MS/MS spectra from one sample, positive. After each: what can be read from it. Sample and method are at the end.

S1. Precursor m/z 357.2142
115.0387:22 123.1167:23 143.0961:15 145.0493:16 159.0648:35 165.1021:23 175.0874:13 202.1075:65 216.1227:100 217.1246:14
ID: Likely magnesium adduct ion: MgC17H34N2O2Cl+. Estimated probability 0.51. Retention time: 3.8 min.

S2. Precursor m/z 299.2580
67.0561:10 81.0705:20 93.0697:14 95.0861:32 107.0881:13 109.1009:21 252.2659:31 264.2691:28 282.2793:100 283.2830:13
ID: Low-mass fragments fit 109.1009 C8H13+, 95.0861 C7H11+, 93.0697 C7H9+, 81.0705 C6H9+. No confident formula. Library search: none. Retention time: 6.2 min.

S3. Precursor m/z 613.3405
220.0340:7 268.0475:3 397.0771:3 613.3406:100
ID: Likely HO-PEG13-OH, OCCOCCOCCOCCOCCOCCOCCOCCOCCOCCOCCOCCOCCO (C26H54O14, [M+Na]+). Likely class: Organooxygen compounds. Another ion of the same compound would help confirm this. Estimated probability 0.80. Retention time: 3.5 min.

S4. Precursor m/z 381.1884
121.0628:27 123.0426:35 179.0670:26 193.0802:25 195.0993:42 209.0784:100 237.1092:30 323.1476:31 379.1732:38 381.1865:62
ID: No confident formula. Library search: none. Retention time: 11.3 min.

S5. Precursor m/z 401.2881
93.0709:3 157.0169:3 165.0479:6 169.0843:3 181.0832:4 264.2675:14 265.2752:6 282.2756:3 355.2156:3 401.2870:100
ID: No confident formula. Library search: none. Retention time: 6.3 min.

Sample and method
Organism or sample type: Diceros bicornis
Acquired on: maXis
Preparation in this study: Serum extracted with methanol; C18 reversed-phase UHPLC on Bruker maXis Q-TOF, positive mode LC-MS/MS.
Extract: methanol
Material: serum
Treatment: digested
Dataset: SD Zoo - Rhino serum - 2020
